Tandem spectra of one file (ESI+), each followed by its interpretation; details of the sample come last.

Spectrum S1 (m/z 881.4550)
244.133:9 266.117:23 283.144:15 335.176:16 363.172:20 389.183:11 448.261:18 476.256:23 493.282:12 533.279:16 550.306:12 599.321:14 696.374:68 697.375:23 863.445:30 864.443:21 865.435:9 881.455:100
Losses from the precursor: H2O to 863.445. Elutes at 165 s.

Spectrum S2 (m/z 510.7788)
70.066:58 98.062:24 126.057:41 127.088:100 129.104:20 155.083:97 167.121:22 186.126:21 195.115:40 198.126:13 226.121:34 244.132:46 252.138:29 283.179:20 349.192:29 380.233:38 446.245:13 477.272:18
By mass alone: 129.104 C6H13N2O+, 126.057 C6H8NO2+, 98.062 C5H8NO+, 70.066 C4H8N+. Elutes at 162 s.

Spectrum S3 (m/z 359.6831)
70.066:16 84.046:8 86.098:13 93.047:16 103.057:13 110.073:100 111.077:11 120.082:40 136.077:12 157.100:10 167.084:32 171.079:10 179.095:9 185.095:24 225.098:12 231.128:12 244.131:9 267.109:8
By mass alone: 136.077 C8H10NO+, 120.082 C8H10N+, 70.066 C4H8N+. Elutes at 171 s.

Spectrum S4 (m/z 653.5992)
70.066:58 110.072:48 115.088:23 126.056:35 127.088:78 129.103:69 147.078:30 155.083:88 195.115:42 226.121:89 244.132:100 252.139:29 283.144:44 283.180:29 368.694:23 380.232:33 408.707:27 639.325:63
By mass alone: 126.056 C6H8NO2+, 115.088 C5H11N2O+, 70.066 C4H8N+. Elutes at 159 s.

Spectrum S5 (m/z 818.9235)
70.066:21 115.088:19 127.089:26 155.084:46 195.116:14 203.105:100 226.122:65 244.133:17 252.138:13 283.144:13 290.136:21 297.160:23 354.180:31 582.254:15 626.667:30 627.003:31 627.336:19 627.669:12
By mass alone: 115.088 C5H11N2O+, 70.066 C4H8N+. Elutes at 178 s.

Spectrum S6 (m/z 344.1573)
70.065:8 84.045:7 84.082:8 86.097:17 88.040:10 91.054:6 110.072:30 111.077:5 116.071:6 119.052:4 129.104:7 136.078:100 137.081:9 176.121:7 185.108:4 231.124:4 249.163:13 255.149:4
By mass alone: 129.104 C6H13N2O+, 116.071 C5H10NO2+, 88.040 C3H6NO2+, 86.097 C5H12N+, 84.082 C5H10N+, 84.045 C4H6NO+, 70.065 C4H8N+. Elutes at 175 s.

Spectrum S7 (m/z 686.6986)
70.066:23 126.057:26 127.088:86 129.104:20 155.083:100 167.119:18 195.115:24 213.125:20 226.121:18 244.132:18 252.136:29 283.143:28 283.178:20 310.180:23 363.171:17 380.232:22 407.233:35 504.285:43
By mass alone: 129.104 C6H13N2O+, 126.057 C6H8NO2+, 70.066 C4H8N+. Elutes at 160 s.

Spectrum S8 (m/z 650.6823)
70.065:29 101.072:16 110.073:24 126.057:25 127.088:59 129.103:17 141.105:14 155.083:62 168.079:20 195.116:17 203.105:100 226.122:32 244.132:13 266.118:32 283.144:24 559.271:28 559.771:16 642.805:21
By mass alone: 127.088 C6H11N2O+, 126.057 C6H8NO2+, 101.072 C4H9N2O+, 70.065 C4H8N+. Elutes at 167 s.

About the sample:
Source: Homo sapiens
MS platform: maXis
Material: saliva
Extract: methanol
Method: Vials
Time: time point 4
Study: SEED - Saliva Metabolomics
